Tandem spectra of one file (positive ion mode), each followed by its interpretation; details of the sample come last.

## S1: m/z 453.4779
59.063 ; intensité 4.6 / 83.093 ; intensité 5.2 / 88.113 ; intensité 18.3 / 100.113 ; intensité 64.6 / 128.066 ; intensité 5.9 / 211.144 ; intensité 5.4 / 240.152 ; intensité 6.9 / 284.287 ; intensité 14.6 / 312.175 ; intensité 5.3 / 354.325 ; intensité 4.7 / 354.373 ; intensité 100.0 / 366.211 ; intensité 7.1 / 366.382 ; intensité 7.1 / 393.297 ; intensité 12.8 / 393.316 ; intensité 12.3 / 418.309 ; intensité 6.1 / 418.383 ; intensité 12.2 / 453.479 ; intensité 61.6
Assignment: By mass alone: 100.113 C6H14N+, 88.113 C5H14N+. Tentative formulas, best first: C29H61N2O+ 0.17. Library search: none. Observed at 300 s.

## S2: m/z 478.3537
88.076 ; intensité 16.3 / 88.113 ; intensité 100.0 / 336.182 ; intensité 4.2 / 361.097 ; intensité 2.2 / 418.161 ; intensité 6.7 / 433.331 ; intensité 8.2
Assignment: Tentative formulas, best first: C28H48NO5+ 0.59. If right, neutral C28H47NO5, [M+H]+. If C28H48NO5+: main product ions: 433.331 C27H45O4+, 336.182 C18H26NO5+, 88.113 C5H14N+, 88.076 C4H10NO+. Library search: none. Observed at 300 s.

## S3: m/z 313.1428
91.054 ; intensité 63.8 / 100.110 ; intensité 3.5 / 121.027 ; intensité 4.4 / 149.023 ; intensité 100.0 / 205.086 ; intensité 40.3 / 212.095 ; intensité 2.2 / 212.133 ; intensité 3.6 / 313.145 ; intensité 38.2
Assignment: Likely Benzyl butyl phthalate, CCCCOC(=O)c1ccccc1C(=O)OCc1ccccc1 or a close isomer (C19H20O4, [M+H]+). Class: Benzene and substituted derivatives. Observed at 301 s.
Annotated peaks: 313.145: C19H21O4+ precursor; 205.086: C12H13O3+ (loss of C7H8O); 149.023: C8H5O3+ (loss of C11H16O); 91.054: C7H7+
Structure candidates for C19H20O4 [M+H]+, most likely first: 0.45 Benzyl butyl phthalate, CCCCOC(=O)c1ccccc1C(=O)OCc1ccccc1; 0.55 something else

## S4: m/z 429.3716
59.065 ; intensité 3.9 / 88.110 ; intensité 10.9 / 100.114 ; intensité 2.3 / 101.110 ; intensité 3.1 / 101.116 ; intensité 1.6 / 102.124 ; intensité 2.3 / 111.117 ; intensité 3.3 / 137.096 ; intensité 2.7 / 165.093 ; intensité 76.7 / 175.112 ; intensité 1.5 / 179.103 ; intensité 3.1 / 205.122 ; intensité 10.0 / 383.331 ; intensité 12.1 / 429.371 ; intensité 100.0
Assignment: Ion formula C29H49O2+; adduct and structure open. A better scan would help confirm this. Observed at 302 s.

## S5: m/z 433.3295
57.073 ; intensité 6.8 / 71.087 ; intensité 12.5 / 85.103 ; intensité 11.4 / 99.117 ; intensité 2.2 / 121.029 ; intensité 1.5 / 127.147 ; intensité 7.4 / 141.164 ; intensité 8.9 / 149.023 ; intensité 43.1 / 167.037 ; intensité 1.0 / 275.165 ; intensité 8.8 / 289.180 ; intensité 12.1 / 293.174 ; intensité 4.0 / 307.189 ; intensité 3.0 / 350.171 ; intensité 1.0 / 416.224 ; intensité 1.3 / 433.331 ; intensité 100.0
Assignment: Ion C27H45O4+, likely [M+H]+ of C27H44O4; structure open. Class: Benzene and substituted derivatives. Observed at 302 s.
Annotated peaks: 433.331: C27H45O4+ precursor; 307.189: C18H27O4+ (loss of C9H18); 293.174: C17H25O4+ (loss of C10H20); 289.180: C18H25O3+ (loss of C9H20O); 275.165: C17H23O3+ (loss of C10H22O); 149.023: C8H5O3+; 141.164: C10H21+; 127.147: C9H19+; 99.117: C7H15+; 71.087: C5H11+
Structure candidates for C27H44O4 [M+H]+, most likely first: 0.30 2-O-decyl 1-O-nonyl benzene-1,2-dicarboxylate, CCCCCCCCCCOC(=O)c1ccccc1C(=O)OCCCCCCCCC; 0.03 CC(C)CCCCCCCOC(=O)c1ccccc1C(=O)OCCCCCCC(C)C; 0.03 CC(CCCOC(=O)c1ccccc1C(=O)OCCC(C)CC(C)(C)C)CC(C)(C)C (in silico); 0.64 something else

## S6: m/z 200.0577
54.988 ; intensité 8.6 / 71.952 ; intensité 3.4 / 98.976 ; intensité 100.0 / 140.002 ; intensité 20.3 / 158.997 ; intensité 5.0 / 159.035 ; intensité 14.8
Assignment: Probably not a sample metabolite as such: calcium adduct ion, CaC7H14NO3+. Observed at 304 s.

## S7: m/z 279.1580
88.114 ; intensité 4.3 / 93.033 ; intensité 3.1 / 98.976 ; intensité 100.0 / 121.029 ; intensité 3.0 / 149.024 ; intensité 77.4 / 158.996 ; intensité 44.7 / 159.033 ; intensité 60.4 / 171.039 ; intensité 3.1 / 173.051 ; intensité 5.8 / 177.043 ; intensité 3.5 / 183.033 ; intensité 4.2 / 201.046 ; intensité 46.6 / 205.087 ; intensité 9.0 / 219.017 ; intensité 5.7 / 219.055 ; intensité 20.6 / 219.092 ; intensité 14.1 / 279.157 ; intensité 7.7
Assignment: Probably not a sample metabolite as such: calcium adduct ion, CaC10H27N2O4+. Observed at 304 s.

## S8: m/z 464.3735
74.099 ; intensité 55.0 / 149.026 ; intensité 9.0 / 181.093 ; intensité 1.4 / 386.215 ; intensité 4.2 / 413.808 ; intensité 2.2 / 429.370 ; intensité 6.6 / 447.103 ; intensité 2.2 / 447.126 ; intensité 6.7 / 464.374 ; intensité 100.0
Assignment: Best ion formula, uncertain: C28H50NO4+. A better scan would help confirm this. Observed at 304 s.

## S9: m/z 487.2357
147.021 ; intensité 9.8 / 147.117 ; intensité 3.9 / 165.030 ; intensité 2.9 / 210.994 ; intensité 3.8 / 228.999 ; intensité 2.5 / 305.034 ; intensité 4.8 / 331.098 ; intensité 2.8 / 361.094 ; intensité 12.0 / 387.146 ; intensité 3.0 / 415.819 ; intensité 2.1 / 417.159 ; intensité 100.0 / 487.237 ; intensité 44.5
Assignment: Ion C24H41O6P2+, likely [M+H]+ of C24H40O6P2; structure open. Observed at 304 s.
Annotated peaks: 487.237: C24H41O6P2+ precursor; 417.159: C19H31O6P2+ (loss of C5H10); 361.094: C15H23O6P2+ (loss of C9H18); 305.034: C11H15O6P2+ (loss of C13H26); 147.021: C5H8O3P+
Structure candidates for C24H40O6P2 [M+H]+, most likely first: 0.20 CC(C)(C)COP1OCC2(CO1)COP(Oc1ccc(C(C)(C)C)cc1C(C)(C)C)OC2 (in silico); 0.80 something else

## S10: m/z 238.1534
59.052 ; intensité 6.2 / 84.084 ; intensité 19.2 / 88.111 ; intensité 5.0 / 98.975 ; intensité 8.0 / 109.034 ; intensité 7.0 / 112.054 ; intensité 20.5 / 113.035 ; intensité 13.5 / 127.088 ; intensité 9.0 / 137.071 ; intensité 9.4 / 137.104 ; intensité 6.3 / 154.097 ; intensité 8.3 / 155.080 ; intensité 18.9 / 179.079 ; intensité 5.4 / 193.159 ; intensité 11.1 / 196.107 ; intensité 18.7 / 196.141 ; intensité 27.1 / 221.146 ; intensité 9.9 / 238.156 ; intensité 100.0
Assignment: Best ion formula, uncertain: C12H20N3O2+. A better scan would help confirm this. Observed at 306 s.

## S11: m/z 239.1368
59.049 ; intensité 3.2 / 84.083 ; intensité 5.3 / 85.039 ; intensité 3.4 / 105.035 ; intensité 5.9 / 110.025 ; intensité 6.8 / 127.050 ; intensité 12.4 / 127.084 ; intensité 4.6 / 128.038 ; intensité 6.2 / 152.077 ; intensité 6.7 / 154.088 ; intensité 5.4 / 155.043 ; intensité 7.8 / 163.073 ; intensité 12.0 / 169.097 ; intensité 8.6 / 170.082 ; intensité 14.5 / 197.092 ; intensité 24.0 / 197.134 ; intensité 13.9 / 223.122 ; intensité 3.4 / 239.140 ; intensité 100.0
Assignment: Neutral losses: C3H6 to 197.092. By mass alone: 85.039 C3H5N2O+, 59.049 C3H7O+. No formula scored well. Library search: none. Observed at 306 s.

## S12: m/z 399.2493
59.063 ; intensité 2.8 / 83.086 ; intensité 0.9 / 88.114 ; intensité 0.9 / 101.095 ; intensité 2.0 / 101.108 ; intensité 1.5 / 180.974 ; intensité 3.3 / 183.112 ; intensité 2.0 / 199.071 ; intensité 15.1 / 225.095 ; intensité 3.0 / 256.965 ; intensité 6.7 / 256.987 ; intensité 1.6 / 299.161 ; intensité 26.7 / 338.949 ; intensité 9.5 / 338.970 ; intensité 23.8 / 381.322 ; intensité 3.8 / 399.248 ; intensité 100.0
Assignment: Likely Tri(butoxyethyl)phosphate, CCCCOCCOP(=O)(OCCOCCCC)OCCOCCCC or a close isomer (C18H39O7P, [M+H]+). Observed at 306 s.

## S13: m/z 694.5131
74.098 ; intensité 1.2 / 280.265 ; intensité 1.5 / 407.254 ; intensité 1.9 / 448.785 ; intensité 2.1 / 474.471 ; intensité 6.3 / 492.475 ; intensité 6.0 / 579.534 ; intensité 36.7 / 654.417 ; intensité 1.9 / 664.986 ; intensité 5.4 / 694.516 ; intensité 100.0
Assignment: Tentative formulas, best first: C40H73NO6P+ 0.28. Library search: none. Observed at 307 s.

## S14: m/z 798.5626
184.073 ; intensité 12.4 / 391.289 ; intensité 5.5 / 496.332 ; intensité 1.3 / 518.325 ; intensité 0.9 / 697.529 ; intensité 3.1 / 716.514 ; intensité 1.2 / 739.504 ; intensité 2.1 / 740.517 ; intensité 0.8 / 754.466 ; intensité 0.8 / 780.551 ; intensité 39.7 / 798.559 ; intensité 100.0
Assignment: Ion C44H81NO9P+, likely [M+H]+ of C44H80NO9P; structure open. Class: Glycerophospholipids. Observed at 308 s.
Annotated peaks: 798.559: C44H81NO9P+ precursor; 780.551: C44H79NO8P+ (loss of H2O); 184.073: C5H15NO4P+

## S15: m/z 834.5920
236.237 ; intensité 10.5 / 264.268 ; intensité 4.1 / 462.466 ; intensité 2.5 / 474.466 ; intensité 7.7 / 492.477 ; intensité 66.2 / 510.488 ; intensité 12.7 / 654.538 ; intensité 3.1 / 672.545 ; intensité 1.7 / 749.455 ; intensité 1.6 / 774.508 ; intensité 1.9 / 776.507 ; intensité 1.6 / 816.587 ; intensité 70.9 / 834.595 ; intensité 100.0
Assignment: Tentatively the lipid Hex2Cer 32:1;O2 (C44H83NO13, [M+H]+). Observed at 308 s.
Annotated peaks: 834.595: C44H84NO13+ precursor; 816.587: C44H82NO12+ (loss of H2O); 510.488: C32H64NO3+; 492.477: C32H62NO2+; 474.466: C32H60NO+; 264.268: C18H34N+; 236.237: C16H30N+

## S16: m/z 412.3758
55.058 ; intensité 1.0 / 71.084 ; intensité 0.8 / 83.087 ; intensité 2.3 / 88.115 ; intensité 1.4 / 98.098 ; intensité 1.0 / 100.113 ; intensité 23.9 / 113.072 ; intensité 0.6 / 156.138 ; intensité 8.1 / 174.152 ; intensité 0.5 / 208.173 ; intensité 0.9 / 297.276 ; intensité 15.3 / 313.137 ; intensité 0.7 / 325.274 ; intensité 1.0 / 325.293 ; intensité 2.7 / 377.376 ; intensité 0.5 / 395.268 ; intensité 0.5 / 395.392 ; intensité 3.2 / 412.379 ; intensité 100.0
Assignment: Ion C25H50NO3+, likely [M+H]+ of C25H49NO3; structure open. A better scan would help confirm this. Observed at 311 s.
Annotated peaks: 412.379: C25H50NO3+ precursor; 325.274: C20H37O3+ (loss of C5H13N); 156.138: C9H18NO+; 100.113: C6H14N+
Structure candidates for C25H49NO3 [M+H]+, most likely first: 0.37 2-(octadecanoylamino)heptanoic acid, CCCCCCCCCCCCCCCCCC(=O)NC(CCCCC)C(=O)O; 0.63 something else

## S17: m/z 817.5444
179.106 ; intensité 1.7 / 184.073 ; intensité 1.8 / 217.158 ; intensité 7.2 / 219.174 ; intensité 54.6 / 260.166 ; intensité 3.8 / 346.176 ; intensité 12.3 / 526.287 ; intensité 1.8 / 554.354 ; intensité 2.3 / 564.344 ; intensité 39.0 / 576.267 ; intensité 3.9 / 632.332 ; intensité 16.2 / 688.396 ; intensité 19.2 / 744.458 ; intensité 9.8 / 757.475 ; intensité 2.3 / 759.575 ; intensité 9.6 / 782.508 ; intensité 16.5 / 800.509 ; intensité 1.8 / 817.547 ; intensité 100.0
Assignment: Ion C48H73N4O7+, likely [M+NH4]+ of C48H69N3O7; structure open. Class: Benzene and substituted derivatives. Observed at 316 s.
Annotated peaks: 817.547: C48H73N4O7+ precursor; 782.508: C48H68N3O6+ (loss of H2O + NH3); 757.475: C46H65N2O7+ (loss of C2H8N2); 744.458: C44H62N3O7+ (loss of C4H11N); 688.396: C40H54N3O7+ (loss of C8H19N); 632.332: C36H46N3O7+ (loss of C12H27N); 576.267: C32H38N3O7+; 564.344: C33H46N3O5+; 346.176: C18H24N3O4+; 260.166: C16H22NO2+; 219.174: C15H23O+; 217.158: C15H21O+
Structure candidates for C48H69N3O7 [M+NH4]+, most likely first: 0.12 CC(C)(C)c1cc(Cn2c(=O)n(Cc3cc(C(C)(C)C)c(O)c(C(C)(C)C)c3)c(=O)n(C(O)c3cc(C(C)(C)C)c(O)c(C(C)(C)C)c3)c2=O)cc(C(C)(C)C)c1O (in silico); 0.04 CC(C)(C)c1cc(Cn2c(=O)n(Cc3cc(C(C)(C)C)c(O)c(C(C)(C)C)c3)c(=O)n(Cc3cc(C(C)(C)C)c(O)c(C(C)(C)CO)c3)c2=O)cc(C(C)(C)C)c1O (in silico); 0.84 something else

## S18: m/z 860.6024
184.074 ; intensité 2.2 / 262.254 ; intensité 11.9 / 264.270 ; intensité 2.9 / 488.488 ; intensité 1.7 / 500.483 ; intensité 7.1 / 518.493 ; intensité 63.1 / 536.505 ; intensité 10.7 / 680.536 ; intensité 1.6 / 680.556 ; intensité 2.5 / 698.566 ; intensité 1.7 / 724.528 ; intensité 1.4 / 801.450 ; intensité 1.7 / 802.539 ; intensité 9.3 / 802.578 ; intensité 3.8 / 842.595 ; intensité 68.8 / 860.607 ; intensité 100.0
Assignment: Tentatively the lipid Hex2Cer 34:2;O2 (C46H85NO13, [M+H]+). Observed at 318 s.
Annotated peaks: 860.607: C46H86NO13+ precursor; 842.595: C46H84NO12+ (loss of H2O); 802.539: C42H76NO13+ (loss of C4H10); 536.505: C34H66NO3+; 518.493: C34H64NO2+; 500.483: C34H62NO+; 264.270: C18H34N+; 262.254: C18H32N+

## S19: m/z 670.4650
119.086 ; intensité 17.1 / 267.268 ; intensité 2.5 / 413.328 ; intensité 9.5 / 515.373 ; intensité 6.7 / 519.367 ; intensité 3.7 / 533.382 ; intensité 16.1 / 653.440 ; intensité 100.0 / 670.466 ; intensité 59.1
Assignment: Ion C40H64NO7+, likely [M+NH4]+ of C40H60O7; structure open. Observed at 322 s.
Annotated peaks: 670.466: C40H64NO7+ precursor; 653.440: C40H61O7+ (loss of NH3); 533.382: C32H53O6+ (loss of C8H11NO); 515.373: C32H51O5+ (loss of C8H13NO2); 413.328: C24H45O5+; 119.086: C9H11+
Structure candidates for C40H60O7 [M+NH4]+, most likely first: 0.30 CCCCCCCCCCCCCCCCCC(=O)OCC(O)C1OC(c2ccc(C)cc2)OC2COC(c3ccc(C)cc3)OC21; 0.03 CCCCCCCCCCCCCCCCCC(=O)OCC(O)C1OC(c2ccc(C)c(C)c2)OC2COC(c3ccccc3)OC21 (in silico); 0.03 CCCCCCCCCCCCCCCC(=O)OCC(O)C1OC(c2ccc(CC)cc2)OC2COC(c3ccc(CC)cc3)OC21 (in silico); 0.64 something else

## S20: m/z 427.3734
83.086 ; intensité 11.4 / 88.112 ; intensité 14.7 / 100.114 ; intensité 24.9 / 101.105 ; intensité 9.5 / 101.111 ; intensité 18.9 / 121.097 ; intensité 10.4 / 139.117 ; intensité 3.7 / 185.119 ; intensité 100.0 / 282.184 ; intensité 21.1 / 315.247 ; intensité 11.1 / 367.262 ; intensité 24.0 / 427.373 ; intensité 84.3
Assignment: By mass alone: 88.112 C5H14N+, 83.086 C6H11+. No formula scored well. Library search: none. Observed at 324 s.

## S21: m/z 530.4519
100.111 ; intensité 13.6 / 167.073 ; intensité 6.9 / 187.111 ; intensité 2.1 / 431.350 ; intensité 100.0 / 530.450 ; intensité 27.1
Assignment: Ion C34H60NO3+, likely [M+H]+ of C34H59NO3; structure open. A better scan would help confirm this. Observed at 325 s.
Annotated peaks: 431.350: C28H47O3+ (loss of C6H13N); 100.111: C6H14N+

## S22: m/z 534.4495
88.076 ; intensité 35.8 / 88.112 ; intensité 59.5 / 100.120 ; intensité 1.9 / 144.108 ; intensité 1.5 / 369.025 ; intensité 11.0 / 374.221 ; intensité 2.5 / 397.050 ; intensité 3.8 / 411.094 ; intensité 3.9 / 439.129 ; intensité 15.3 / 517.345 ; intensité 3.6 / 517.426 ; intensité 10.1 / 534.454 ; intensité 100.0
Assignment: Best ion formula, uncertain: C33H60NO4+. A better scan would help confirm this. Observed at 325 s.
Annotated peaks: 534.454: C33H60NO4+ precursor; 517.426: C33H57O4+ (loss of NH3); 88.112: C5H14N+; 88.076: C4H10NO+

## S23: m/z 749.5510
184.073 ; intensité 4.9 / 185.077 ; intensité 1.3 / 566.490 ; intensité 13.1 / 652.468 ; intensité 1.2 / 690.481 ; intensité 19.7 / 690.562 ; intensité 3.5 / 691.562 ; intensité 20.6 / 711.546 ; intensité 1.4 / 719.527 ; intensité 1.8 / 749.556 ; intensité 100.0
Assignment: Best ion formula, uncertain: C41H79N2NaO6P+. A better scan would help confirm this. Observed at 327 s.
Annotated peaks: 749.556: C41H79N2NaO6P+ precursor; 690.481: C38H70NNaO6P+ (loss of C3H9N)

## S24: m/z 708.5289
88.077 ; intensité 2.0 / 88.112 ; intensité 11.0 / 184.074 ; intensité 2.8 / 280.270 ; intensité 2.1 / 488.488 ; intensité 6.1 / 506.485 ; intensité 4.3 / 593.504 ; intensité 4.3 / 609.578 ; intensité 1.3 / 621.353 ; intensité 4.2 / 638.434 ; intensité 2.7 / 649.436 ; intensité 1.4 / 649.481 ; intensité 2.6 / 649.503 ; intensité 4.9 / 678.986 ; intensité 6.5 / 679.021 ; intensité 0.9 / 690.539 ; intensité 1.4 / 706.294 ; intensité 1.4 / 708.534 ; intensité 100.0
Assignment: By mass alone: 88.112 C5H14N+, 88.077 C4H10NO+. No formula scored well. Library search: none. Observed at 330 s.

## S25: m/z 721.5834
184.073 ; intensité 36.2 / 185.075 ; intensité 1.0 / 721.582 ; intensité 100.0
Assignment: Ion C39H82N2O7P+, likely [M+H]+ of C39H81N2O7P; structure open. Observed at 330 s.
Annotated peaks: 721.582: C39H82N2O7P+ precursor; 184.073: C5H15NO4P+

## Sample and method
Species: Homo sapiens
Sample metadata: treatment: rest; clinical group: healthy control; material: plasma; method: reversed-phase LC-MS, positive mode, QTOF
Project: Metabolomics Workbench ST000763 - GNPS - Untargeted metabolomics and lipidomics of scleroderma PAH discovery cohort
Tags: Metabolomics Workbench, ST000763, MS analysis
